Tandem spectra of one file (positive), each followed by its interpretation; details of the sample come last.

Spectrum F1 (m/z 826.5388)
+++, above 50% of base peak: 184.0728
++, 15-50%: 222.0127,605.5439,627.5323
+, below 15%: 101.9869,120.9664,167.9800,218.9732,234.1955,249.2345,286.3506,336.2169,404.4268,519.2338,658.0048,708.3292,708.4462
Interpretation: Ion formula probably C41H81NO13P+. This ion alone may not settle the call. (p = 0.54). RT = 2560 s.
Peak assignments: 184.0728 C5H15NO4P+

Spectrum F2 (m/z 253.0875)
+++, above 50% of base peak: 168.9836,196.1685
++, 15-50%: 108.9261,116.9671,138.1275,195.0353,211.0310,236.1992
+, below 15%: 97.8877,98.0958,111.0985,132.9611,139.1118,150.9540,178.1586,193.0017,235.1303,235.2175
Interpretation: Small ions: 139.1118 C9H15O+. RT = 2783 s

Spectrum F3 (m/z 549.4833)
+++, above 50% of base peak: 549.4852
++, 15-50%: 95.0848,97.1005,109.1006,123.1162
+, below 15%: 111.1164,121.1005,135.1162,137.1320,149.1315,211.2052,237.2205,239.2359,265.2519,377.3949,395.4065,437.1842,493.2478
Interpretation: C35H65O4+; most likely C35H66O5 as [M+H-H2O]+. No structure assigned. Class: Glycerolipids. (p = 0.90). RT = 2550 s.
Peak assignments: 549.4852 C35H65O4+ precursor | 265.2519 C18H33O+ | 239.2359 C16H31O+ | 237.2205 C16H29O+ | 211.2052 C14H27O+ | 149.1315 C11H17+ | 137.1320 C10H17+ | 135.1162 C10H15+ | 123.1162 C9H15+ | 121.1005 C9H13+ | 111.1164 C8H15+ | 109.1006 C8H13+ | 97.1005 C7H13+ | 95.0848 C7H11+

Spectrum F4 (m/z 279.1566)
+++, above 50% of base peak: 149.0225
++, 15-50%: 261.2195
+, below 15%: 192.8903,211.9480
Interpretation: C16H23O4+; most likely C16H22O4 as [M+H]+. No structure assigned. Class: Benzene and substituted derivatives. (p = 0.77). RT = 2572 s.
Peak assignments: 149.0225 C8H5O3+ (loss of C8H18O)
Chance of each structure for C16H22O4 [M+H]+: Octyl hydrogen phthalate, CCCCCCCCOC(=O)c1ccccc1C(=O)O, p=26% | Dibutyl phthalate, CCCCOC(=O)c1ccccc1C(=O)OCCCC, p=5% | Diisobutyl phthalate, CC(C)COC(=O)c1ccccc1C(=O)OCC(C)C, p=4% | not listed, p=65%

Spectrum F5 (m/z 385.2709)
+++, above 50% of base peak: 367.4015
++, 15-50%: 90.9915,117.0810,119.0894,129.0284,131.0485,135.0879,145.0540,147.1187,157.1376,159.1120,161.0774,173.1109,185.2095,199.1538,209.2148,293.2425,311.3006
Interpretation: Composition C25H37O3+; not identified further. This scan alone may not settle the call. Some main peaks are unassigned, so the spectrum may be mixed. RT = 2529 s

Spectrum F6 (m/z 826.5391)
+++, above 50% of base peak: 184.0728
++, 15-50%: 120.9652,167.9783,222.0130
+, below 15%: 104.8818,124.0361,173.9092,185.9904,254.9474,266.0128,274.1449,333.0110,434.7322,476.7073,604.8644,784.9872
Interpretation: Ion formula probably C41H81NO13P+. This ion alone may not settle the call. (p = 0.55). RT = 2623 s.
Peak assignments: 266.0128 C7H8NO10+ | 184.0728 C5H15NO4P+

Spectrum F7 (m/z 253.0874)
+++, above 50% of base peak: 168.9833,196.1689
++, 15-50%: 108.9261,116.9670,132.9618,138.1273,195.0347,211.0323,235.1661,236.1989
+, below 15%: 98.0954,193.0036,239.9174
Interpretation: Unknown. RT = 2622 s

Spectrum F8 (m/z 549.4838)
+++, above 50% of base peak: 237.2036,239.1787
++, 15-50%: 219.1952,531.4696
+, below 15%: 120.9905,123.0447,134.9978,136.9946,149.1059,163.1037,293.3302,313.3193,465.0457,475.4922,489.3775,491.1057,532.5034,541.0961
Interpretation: Ion formula probably C35H65O4+. RT = 2610 s

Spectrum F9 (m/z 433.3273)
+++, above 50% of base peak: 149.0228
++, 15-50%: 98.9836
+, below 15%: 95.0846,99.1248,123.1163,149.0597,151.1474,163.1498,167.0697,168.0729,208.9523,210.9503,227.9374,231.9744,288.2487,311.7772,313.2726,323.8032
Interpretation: Ion formula probably C27H45O4+. (p = 0.58). RT = 2773 s.
Peak assignments: 313.2726 C19H37O3+ (loss of C8H8O) | 167.0697 C9H11O3+ | 149.0597 C9H9O2+ | 149.0228 C8H5O3+ | 123.1163 C9H15+ | 95.0846 C7H11+
Chance of each structure for C27H44O4 [M+H]+: 2-O-decyl 1-O-nonyl benzene-1,2-dicarboxylate, CCCCCCCCCCOC(=O)c1ccccc1C(=O)OCCCCCCCCC, p=16% | not listed, p=84%

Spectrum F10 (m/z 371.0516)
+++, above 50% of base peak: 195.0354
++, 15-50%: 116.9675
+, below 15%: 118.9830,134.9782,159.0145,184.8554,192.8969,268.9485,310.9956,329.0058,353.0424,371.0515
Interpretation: Likely metal adduct ion. (p = 0.78). RT = 2651 s

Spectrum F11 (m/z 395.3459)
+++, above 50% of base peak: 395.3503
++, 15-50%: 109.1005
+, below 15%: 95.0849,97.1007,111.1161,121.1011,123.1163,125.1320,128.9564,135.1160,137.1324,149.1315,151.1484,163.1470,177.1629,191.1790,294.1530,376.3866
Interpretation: Small ions: 163.1470 C12H19+, 149.1315 C11H17+, 137.1324 C10H17+, 135.1160 C10H15+, 125.1320 C9H17+, 123.1163 C9H15+, 121.1011 C9H13+, 111.1161 C8H15+, 109.1005 C8H13+, 97.1007 C7H13+, 95.0849 C7H11+. RT = 2751 s

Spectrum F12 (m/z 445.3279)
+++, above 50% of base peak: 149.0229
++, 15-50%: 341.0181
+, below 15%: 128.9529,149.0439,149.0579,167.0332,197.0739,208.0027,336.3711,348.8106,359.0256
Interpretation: Likely siloxane background ion. This scan alone may not settle the call. (p = 0.93). RT = 2587 s

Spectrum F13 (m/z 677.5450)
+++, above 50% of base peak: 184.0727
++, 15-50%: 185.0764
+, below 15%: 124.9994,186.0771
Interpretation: Likely inorganic or metal-containing ion. This scan alone may not settle the call. (p = 0.78). RT = 2665 s

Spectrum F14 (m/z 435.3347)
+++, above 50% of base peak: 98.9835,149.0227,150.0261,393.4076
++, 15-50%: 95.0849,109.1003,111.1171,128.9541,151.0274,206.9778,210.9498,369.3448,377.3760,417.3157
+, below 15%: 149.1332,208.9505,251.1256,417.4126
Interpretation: Small ions: 111.1171 C8H15+, 109.1003 C8H13+, 95.0849 C7H11+. RT = 2552 s

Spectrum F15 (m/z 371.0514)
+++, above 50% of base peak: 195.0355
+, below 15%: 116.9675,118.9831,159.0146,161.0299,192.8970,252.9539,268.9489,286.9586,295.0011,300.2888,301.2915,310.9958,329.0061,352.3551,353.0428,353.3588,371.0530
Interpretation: Likely metal adduct ion. (p = 0.78). RT = 2585 s

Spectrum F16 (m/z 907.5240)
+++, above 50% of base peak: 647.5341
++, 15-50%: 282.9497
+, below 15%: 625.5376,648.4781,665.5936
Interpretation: C47H81NaO13P+; most likely C47H81O13P as [M+Na]+. No structure assigned. Class: Glycerophospholipids. This scan alone may not settle the call. (p = 0.91). RT = 2727 s

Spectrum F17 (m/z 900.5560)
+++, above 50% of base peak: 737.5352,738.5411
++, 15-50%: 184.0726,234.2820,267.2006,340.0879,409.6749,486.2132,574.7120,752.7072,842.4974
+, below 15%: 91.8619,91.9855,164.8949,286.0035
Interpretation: Ion formula probably C47H83NO13P+. Class: Glycerophospholipids. This ion alone may not settle the call. (p = 0.85). RT = 2596 s.
Peak assignments: 738.5411 C42H77NO7P+ (loss of C5H6O6) | 486.2132 C27H35O6P+• | 184.0726 C5H15NO4P+

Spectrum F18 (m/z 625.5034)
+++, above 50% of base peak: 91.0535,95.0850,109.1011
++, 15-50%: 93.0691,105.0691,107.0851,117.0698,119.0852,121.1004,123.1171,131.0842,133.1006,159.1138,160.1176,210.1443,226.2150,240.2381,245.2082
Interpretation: Small ions: 133.1006 C10H13+, 123.1171 C9H15+, 121.1004 C9H13+, 119.0852 C9H11+, 117.0698 C9H9+, 109.1011 C8H13+, 107.0851 C8H11+, 105.0691 C8H9+, 95.0850 C7H11+, 93.0691 C7H9+, 91.0535 C7H7+. RT = 2640 s

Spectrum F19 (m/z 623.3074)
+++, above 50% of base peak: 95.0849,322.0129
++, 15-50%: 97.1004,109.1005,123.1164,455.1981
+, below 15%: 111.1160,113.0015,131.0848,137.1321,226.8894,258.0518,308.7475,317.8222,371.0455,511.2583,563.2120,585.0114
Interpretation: Tentative formulas, best first: C38H43N2O6+ (67% of fragment height). Small ions: 137.1321 C10H17+, 131.0848 C10H11+, 123.1164 C9H15+, 111.1160 C8H15+, 109.1005 C8H13+, 97.1004 C7H13+, 95.0849 C7H11+. RT = 2758 s

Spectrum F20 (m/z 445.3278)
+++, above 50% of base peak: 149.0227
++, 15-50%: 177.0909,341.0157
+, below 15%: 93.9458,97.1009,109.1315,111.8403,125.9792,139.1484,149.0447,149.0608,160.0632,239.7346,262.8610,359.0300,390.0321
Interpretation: C28H45O4+; most likely C28H44O4 as [M+H]+. No structure assigned. (p = 0.80). RT = 2649 s.
Peak assignments: 177.0909 C11H13O2+ | 149.0227 C8H5O3+ | 139.1484 C10H19+ | 97.1009 C7H13+
Chance of each structure for C28H44O4 [M+H]+: CCCCCCC=CCCOC(=O)c1ccccc1C(=O)OCCCCCCCCCC (in silico), p=11% | not listed, p=89%

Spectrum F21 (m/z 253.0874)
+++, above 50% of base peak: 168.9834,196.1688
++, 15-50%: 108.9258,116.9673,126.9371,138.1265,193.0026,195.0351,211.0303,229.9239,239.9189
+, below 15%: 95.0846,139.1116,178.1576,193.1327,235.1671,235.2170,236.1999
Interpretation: Small ions: 139.1116 C9H15O+, 95.0846 C7H11+. RT = 2559 s

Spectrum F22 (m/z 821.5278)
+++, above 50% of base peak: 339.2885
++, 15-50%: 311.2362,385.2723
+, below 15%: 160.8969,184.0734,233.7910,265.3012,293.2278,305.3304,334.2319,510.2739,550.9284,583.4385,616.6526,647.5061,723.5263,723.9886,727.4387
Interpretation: Ion formula probably C46H78O10P+. RT = 2533 s.
Peak assignments: 385.2723 C25H37O3+ | 339.2885 C21H39O3+ | 311.2362 C22H31O+

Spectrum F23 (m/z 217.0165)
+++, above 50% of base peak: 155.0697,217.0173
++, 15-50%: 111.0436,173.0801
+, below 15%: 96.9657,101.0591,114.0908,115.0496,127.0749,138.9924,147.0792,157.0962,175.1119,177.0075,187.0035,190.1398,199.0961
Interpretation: Small ions: 111.0436 C6H7O2+. RT = 2693 s

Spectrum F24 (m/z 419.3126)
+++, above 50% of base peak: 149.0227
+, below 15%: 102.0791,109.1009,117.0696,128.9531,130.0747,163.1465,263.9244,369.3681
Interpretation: C26H43O4+; most likely C26H42O4 as [M+H]+. No structure assigned. Class: Benzene and substituted derivatives. (p = 0.90). RT = 2577 s.
Peak assignments: 149.0227 C8H5O3+
Chance of each structure for C26H42O4 [M+H]+: Diisononyl phthalate, CC(C)CCCCCCOC(=O)c1ccccc1C(=O)OCCCCCCC(C)C, p=30% | Dinonyl phthalate, CCCCCCCCCOC(=O)c1ccccc1C(=O)OCCCCCCCCC, p=4% | 2-octadecoxycarbonylbenzoic acid, CCCCCCCCCCCCCCCCCCOC(=O)c1ccccc1C(=O)O, p=3% | not listed, p=63%

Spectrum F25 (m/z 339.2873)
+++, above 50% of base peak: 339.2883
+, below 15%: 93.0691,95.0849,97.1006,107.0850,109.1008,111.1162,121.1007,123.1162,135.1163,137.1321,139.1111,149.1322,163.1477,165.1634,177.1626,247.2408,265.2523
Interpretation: C21H39O3+; most likely C21H40O4 as [M+H-H2O]+. No structure assigned. (p = 0.84). RT = 2549 s.
Peak assignments: 339.2883 C21H39O3+ precursor | 265.2523 C18H33O+ (loss of C3H6O2) | 247.2408 C18H31+ (loss of C3H8O3) | 177.1626 C13H21+ (loss of C8H18O3) | 165.1634 C12H21+ (loss of C9H18O3) | 163.1477 C12H19+ (loss of C9H20O3) | 149.1322 C11H17+ (loss of C10H22O3) | 139.1111 C9H15O+ | 137.1321 C10H17+ | 135.1163 C10H15+ | 123.1162 C9H15+ | 121.1007 C9H13+ | 111.1162 C8H15+ | 109.1008 C8H13+ | 107.0850 C8H11+ | 97.1006 C7H13+ | 95.0849 C7H11+ | 93.0691 C7H9+

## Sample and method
Organism: Homo sapiens
Mass spectrometer: LTQ Orbitrap Velos
This injection: material: Calu-3 2B4 cells; method: lipidomics, positive mode; time: 0 hours; treatment: MERS-CoV delta35 mutant infection
Study: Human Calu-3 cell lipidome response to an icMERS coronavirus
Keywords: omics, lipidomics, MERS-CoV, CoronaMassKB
